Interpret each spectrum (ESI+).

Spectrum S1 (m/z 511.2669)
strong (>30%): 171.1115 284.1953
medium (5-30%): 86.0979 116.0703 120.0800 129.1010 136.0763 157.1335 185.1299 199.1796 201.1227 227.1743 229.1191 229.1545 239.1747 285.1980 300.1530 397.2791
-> By mass alone: 157.1335 C8H17N2O+, 136.0763 C8H10NO+, 120.0800 C8H10N+, 116.0703 C5H10NO2+. Elutes at 3.8 min.

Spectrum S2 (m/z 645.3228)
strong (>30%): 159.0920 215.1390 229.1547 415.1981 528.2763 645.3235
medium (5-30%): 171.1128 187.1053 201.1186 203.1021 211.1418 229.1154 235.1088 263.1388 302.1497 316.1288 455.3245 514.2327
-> By mass alone: 171.1128 C8H15N2O2+, 159.0920 C10H11N2+. Commonly read as 159.0920 (tryptophan immonium), though other structures fit. Elutes at 4.1 min.

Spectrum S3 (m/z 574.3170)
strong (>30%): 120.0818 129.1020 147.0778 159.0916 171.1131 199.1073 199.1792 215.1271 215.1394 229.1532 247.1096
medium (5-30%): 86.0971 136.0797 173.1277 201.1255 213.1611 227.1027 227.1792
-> By mass alone: 159.0916 C10H11N2+, 86.0971 C5H12N+. Commonly read as 159.0916 (tryptophan immonium), 86.0971 (leucine or isoleucine immonium), though other structures fit. Elutes at 4.0 min.

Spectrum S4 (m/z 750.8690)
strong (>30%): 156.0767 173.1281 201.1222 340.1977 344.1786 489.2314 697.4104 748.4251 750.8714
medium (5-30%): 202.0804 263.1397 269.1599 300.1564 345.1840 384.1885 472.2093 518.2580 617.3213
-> By mass alone: 156.0767 C6H10N3O2+. Elutes at 3.9 min.

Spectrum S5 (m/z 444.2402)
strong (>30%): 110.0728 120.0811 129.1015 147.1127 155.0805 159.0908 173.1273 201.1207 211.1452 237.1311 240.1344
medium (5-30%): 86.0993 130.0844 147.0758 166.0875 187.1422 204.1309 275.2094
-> By mass alone: 159.0908 C10H11N2+, 147.1127 C6H15N2O2+, 147.0758 C5H11N2O3+, 120.0811 C8H10N+. Commonly read as 159.0908 (tryptophan immonium), 120.0811 (phenylalanine immonium), though other structures fit. Elutes at 4.1 min.

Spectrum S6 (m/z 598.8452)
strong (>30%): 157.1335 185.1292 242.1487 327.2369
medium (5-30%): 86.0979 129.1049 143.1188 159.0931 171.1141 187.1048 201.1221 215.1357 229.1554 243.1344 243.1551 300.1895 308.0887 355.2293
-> By mass alone: 157.1335 C8H17N2O+. Elutes at 4.0 min.

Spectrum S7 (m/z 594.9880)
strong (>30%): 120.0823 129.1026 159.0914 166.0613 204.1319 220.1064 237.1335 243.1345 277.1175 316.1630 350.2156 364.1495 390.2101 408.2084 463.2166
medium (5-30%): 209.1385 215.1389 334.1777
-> By mass alone: 159.0914 C10H11N2+. Commonly read as 159.0914 (tryptophan immonium), though other structures fit. Elutes at 4.0 min.

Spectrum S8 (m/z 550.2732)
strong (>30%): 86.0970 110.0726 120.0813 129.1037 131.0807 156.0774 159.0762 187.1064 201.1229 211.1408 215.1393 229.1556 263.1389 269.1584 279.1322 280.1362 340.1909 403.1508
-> By mass alone: 159.0762 C6H11N2O3+, 131.0807 C5H11N2O2+, 120.0813 C8H10N+, 86.0970 C5H12N+. Commonly read as 120.0813 (phenylalanine immonium), 86.0970 (leucine or isoleucine immonium), though other structures fit. Elutes at 3.8 min.

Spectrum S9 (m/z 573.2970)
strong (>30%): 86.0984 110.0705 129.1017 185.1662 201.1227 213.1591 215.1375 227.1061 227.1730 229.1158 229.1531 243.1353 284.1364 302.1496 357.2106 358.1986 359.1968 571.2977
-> By mass alone: 110.0705 C5H8N3+. Commonly read as 110.0705 (histidine immonium), though other structures fit. Elutes at 3.8 min.

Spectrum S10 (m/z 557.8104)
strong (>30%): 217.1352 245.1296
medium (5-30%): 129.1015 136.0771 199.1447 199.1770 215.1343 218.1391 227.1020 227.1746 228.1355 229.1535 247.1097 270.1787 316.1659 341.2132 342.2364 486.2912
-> Unassigned. Elutes at 3.8 min.

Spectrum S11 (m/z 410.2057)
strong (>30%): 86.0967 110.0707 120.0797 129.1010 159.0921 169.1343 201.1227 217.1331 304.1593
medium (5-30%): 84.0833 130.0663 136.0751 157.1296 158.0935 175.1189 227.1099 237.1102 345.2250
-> By mass alone: 169.1343 C9H17N2O+, 159.0921 C10H11N2+, 110.0707 C5H8N3+, 86.0967 C5H12N+. Commonly read as 159.0921 (tryptophan immonium), 110.0707 (histidine immonium), 86.0967 (leucine or isoleucine immonium), though other structures fit. Elutes at 3.8 min.

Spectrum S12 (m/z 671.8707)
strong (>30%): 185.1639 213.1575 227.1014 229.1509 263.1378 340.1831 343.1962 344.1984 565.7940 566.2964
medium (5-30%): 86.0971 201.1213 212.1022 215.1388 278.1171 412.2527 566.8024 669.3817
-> By mass alone: 86.0971 C5H12N+. Commonly read as 86.0971 (leucine or isoleucine immonium), though other structures fit. Elutes at 3.9 min.

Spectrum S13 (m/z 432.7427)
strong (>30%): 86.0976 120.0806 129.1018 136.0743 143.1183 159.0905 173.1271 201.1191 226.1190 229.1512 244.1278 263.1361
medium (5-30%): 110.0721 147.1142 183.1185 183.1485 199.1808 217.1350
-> By mass alone: 143.1183 C7H15N2O+, 120.0806 C8H10N+. Commonly read as 120.0806 (phenylalanine immonium), though other structures fit. Elutes at 3.8 min.

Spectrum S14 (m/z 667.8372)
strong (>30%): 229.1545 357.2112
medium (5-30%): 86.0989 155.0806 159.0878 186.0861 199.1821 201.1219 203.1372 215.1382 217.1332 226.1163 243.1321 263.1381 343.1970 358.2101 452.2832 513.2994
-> No annotation. Elutes at 3.8 min.

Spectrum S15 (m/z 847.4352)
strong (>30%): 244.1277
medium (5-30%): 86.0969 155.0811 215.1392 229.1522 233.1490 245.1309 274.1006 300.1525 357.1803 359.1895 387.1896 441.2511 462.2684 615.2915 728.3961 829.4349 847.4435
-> By mass alone: 86.0969 C5H12N+. Elutes at 4.0 min.

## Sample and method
Source: Mus musculus
Mass spectrometer: maXis 4G
Study design: Mice were gavaged with vehicle or bile acids (glycocholic, taurocholic, a mix of novel phenylalanocholic, leucocholic and tyrosocholic acids, and PLT). Feces, blood and gut and liver tissues were sampled to follow bile acid metabolism and distribution.
This injection: extract: methanol-water (7:3); treatment: vehicle; material: duodenum
Data set: Bile acids gavage experiment
